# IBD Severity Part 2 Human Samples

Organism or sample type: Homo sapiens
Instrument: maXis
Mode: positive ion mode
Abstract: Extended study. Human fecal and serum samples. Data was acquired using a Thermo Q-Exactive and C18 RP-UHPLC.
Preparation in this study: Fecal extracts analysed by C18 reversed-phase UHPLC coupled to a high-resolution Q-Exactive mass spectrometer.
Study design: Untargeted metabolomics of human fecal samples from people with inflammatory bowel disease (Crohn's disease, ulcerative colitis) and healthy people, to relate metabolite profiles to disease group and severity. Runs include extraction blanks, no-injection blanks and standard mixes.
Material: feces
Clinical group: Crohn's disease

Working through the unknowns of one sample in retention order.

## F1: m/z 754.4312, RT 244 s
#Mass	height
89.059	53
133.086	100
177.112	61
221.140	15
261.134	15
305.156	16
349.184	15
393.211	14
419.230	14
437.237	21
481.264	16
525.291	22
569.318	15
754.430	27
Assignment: Low-mass fragments fit 133.086 C6H13O3+, 89.059 C4H9O2+. Possible markers: 133.086 (polyethylene glycol unit), 89.059 (polyethylene glycol unit).

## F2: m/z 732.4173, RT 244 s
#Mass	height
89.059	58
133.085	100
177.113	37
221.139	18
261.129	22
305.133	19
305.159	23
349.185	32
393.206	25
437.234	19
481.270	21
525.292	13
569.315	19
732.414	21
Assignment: Low-mass fragments fit 133.085 C6H13O3+, 89.059 C4H9O2+. Possible markers: 133.085 (polyethylene glycol unit), 89.059 (polyethylene glycol unit).

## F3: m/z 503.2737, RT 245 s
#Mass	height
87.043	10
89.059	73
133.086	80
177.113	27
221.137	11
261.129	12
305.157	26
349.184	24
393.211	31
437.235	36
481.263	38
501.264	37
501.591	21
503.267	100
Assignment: Low-mass fragments fit 133.086 C6H13O3+, 89.059 C4H9O2+. Possible markers: 133.086 (polyethylene glycol unit), 89.059 (polyethylene glycol unit).

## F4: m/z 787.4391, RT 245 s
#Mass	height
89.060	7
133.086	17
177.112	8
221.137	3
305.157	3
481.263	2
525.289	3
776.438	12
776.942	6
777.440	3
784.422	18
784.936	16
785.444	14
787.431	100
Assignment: Low-mass fragments fit 133.086 C6H13O3+, 89.060 C4H9O2+. Possible markers: 133.086 (polyethylene glycol unit), 89.060 (polyethylene glycol unit).

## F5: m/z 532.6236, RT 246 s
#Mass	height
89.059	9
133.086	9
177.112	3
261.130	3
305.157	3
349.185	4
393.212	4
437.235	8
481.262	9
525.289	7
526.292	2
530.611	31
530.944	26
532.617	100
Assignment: Low-mass fragments fit 133.086 C6H13O3+, 89.059 C4H9O2+. Possible markers: 133.086 (polyethylene glycol unit), 89.059 (polyethylene glycol unit).

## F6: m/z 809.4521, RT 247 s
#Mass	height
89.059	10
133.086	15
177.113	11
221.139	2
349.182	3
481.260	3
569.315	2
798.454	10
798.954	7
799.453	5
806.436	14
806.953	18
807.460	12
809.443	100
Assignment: Low-mass fragments fit 133.086 C6H13O3+, 89.059 C4H9O2+. Possible markers: 133.086 (polyethylene glycol unit), 89.059 (polyethylene glycol unit).

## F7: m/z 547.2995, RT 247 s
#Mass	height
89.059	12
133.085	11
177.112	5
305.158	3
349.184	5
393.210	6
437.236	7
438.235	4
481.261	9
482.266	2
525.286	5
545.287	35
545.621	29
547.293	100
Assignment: Low-mass fragments fit 133.085 C6H13O3+, 89.059 C4H9O2+. Possible markers: 133.085 (polyethylene glycol unit), 89.059 (polyethylene glycol unit).

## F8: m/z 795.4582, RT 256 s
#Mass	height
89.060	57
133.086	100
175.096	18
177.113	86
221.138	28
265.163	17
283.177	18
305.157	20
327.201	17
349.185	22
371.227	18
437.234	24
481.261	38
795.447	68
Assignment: Ion formula probably C42H67O14+.
Assigned peaks: 371.227: C16H35O9+ | 349.185: C16H29O8+ | 327.201: C14H31O8+ | 221.138: C10H21O5+ | 177.113: C8H17O4+ | 175.096: C8H15O4+ | 133.086: C6H13O3+ | 89.060: C4H9O2+

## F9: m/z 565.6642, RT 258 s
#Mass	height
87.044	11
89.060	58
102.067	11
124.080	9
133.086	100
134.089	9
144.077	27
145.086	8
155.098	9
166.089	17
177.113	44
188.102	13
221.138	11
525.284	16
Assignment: Low-mass fragments fit 145.086 C7H13O3+, 133.086 C6H13O3+, 89.060 C4H9O2+, 87.044 C4H7O2+. Possible markers: 133.086 (polyethylene glycol unit), 89.060 (polyethylene glycol unit).

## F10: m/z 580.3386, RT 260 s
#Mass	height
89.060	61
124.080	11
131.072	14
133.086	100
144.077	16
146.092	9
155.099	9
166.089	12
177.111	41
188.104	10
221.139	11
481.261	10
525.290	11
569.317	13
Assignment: Low-mass fragments fit 146.092 C5H12N3O2+, 133.086 C6H13O3+, 89.060 C4H9O2+. Possible markers: 133.086 (polyethylene glycol unit), 89.060 (polyethylene glycol unit).

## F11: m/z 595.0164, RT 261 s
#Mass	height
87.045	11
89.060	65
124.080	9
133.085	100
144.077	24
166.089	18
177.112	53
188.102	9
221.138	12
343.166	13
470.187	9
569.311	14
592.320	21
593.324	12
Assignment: Low-mass fragments fit 133.085 C6H13O3+, 89.060 C4H9O2+, 87.045 C4H7O2+. Possible markers: 133.085 (polyethylene glycol unit), 89.060 (polyethylene glycol unit).

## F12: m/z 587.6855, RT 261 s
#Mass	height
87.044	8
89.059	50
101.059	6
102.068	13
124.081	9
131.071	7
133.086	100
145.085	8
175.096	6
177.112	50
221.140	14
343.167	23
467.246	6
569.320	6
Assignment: Low-mass fragments fit 133.086 C6H13O3+, 131.071 C6H11O3+, 101.059 C5H9O2+, 89.059 C4H9O2+, 87.044 C4H7O2+. Possible markers: 133.086 (polyethylene glycol unit), 89.059 (polyethylene glycol unit).

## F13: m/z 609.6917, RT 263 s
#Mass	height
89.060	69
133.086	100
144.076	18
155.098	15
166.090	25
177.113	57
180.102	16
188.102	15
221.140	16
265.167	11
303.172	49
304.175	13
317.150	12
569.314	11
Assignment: Low-mass fragments fit 144.076 C5H10N3O2+, 133.086 C6H13O3+, 89.060 C4H9O2+. Possible markers: 133.086 (polyethylene glycol unit), 89.060 (polyethylene glycol unit).

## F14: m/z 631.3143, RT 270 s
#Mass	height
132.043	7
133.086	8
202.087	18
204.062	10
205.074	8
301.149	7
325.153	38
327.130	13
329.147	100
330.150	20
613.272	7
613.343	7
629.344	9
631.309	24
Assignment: Ion formula probably C33H44N4NaO7+.
Structure candidates for C33H44N4O7 [M+Na]+, most likely first: CCC1=C(C)C(Cc2[nH]c(Cc3[nH]c(CC4NC(=O)C(C)=C4CCO)c(C)c3CCC(=O)O)c(CCC(=O)O)c2C)NC1=O, p=25% | other, p=75%
Assigned peaks: 631.309: C33H44N4NaO7+ (precursor) | 329.147: C16H22N2NaO4+ | 205.074: C12H10N2Na+ | 202.087: C12H12NO2+

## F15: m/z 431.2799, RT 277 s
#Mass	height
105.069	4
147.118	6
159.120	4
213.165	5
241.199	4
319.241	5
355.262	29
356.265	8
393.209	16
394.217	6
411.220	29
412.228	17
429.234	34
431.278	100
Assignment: The ion is C24H40NaO5+.

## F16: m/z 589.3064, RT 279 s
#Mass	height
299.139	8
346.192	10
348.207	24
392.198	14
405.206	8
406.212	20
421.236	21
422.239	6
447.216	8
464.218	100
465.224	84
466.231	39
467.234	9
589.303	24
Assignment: Ion C33H41N4O6+, likely [M+H]+ of C33H40N4O6; structure open.
Structure candidates for C33H40N4O6 [M+H]+, most likely first: CC=C1C(=CC2=NC(=Cc3[nH]c(CC4NC(=O)C(CC)=C4C)c(C)c3CCC(=O)O)C(CCC(=O)O)=C2C)NC(=O)C1C (in silico), p=13% | other, p=87%
Assigned peaks: 589.303: C33H41N4O6+ (precursor) | 466.231: C26H32N3O5+ | 465.224: C26H31N3O5+• | 464.218: C26H30N3O5+ | 447.216: C28H31O5+ | 421.236: C27H33O4+ | 406.212: C24H28N3O3+ | 405.206: C26H29O4+ | 348.207: C22H26N3O+ | 299.139: C17H19N2O3+

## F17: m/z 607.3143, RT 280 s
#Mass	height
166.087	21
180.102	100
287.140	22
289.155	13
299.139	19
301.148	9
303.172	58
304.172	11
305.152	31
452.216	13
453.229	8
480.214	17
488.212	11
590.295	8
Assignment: Ion formula probably C33H43N4O7+. This scan alone may not settle the call.
Assigned peaks: 480.214: C31H30NO4+ | 452.216: C25H30N3O5+ | 305.152: C19H19N3O+• | 303.172: C20H21N3+• | 299.139: C17H19N2O3+ | 289.155: C16H21N2O3+ | 287.140: C19H17N3+• | 180.102: C10H14NO2+

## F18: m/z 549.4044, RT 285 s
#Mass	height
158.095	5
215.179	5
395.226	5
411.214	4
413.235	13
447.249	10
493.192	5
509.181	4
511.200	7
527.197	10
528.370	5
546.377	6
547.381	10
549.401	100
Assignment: The ion is C30H53N4O5+. This scan alone may not settle the call.

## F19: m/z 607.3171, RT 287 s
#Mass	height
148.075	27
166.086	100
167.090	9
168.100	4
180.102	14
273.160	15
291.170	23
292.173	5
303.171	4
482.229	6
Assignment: Ion C33H43N4O7+, likely [M+H]+ of C33H42N4O7; structure open. Likely class: Tetrapyrroles and derivatives.
Assigned peaks: 482.229: C26H32N3O6+ | 303.171: C17H23N2O3+ | 291.170: C16H23N2O3+ | 273.160: C16H21N2O2+ | 180.102: C10H14NO2+ | 166.086: C9H12NO2+ | 148.075: C9H10NO+

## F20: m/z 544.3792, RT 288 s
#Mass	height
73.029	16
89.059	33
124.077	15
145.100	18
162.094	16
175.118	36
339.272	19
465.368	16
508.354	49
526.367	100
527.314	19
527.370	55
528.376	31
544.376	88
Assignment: The ion is C31H50N3O5+. This scan alone may not settle the call.

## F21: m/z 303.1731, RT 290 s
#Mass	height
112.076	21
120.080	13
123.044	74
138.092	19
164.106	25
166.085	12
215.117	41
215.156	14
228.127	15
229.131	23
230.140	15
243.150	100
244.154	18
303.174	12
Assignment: Ion formula probably C17H23N2O3+.

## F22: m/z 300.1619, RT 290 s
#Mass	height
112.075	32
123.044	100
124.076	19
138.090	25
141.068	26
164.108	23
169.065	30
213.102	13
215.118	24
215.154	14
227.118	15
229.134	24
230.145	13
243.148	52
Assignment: The ion is C18H22NO3+. This scan alone may not settle the call.

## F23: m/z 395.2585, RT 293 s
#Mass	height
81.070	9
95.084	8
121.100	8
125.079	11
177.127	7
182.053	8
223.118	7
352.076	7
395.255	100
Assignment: Ion formula probably C24H36NaO3+.

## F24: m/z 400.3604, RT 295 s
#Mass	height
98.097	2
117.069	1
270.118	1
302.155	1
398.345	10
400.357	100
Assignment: Low-mass fragments fit 117.069 C9H9+, 98.097 C6H12N+.

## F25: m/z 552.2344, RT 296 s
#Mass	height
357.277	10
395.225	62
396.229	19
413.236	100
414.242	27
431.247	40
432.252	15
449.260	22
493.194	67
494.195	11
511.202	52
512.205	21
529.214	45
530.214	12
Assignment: Unknown.

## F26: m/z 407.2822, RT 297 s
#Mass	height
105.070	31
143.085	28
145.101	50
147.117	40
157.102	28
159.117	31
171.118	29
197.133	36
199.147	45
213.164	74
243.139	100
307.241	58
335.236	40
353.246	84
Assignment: [M+H]+ of C24H38O5; best candidate, uncertain: 3-alpha-7-beta-12-keto, CC(CCC(=O)O)C1CCC2C3C(O)CC4CC(O)CCC4(C)C3CC(=O)C12C.
Structure candidates for C24H38O5 [M+H]+, most likely first: 3-alpha-7-beta-12-keto, CC(CCC(=O)O)C1CCC2C3C(O)CC4CC(O)CCC4(C)C3CC(=O)C12C, p=65% | CC(CCC(=O)O)C1CC(=O)C2C3CCC4CC(O)CCC4(C)C3CC(O)C12C, p=3% | other, p=32%
Assigned peaks: 353.246: C24H33O2+ | 335.236: C24H31O+ | 307.241: C23H31+ | 213.164: C16H21+ | 199.147: C15H19+ | 197.133: C15H17+ | 171.118: C13H15+ | 159.117: C12H15+ | 157.102: C12H13+ | 147.117: C11H15+ | 145.101: C11H13+ | 143.085: C11H11+ | 105.070: C8H9+

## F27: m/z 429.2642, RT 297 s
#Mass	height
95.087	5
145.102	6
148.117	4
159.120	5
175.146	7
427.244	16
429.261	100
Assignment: Ion formula probably C24H38NaO5+.

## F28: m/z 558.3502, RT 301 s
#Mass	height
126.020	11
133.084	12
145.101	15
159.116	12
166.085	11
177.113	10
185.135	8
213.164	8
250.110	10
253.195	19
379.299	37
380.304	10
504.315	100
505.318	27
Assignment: [M+H]+ of C29H51NO7S; a weak lead is CC(CCCC(C)C1CCC2C3C(O)CC4CC(O)CCC4(C)C3CC(O)C12C)C(=O)NCCS(=O)(=O)O or something close to it.
Structure candidates for C29H51NO7S [M+H]+, most likely first: CC(CCCC(C)C1CCC2C3C(O)CC4CC(O)CCC4(C)C3CC(O)C12C)C(=O)NCCS(=O)(=O)O, p=44% | other, p=56%
Assigned peaks: 504.315: C29H46NO4S+ | 379.299: C27H39O+ | 253.195: C19H25+ | 250.110: C10H20NO4S+ | 185.135: C11H21S+ | 166.085: C9H12NO2+ | 159.116: C12H15+ | 145.101: C11H13+

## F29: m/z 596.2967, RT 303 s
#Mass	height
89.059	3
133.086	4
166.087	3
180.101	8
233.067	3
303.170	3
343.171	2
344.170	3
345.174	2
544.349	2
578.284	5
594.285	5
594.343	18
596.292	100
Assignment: Low-mass fragments fit 133.086 C6H13O3+, 89.059 C4H9O2+. Possible markers: 133.086 (polyethylene glycol unit), 89.059 (polyethylene glycol unit).
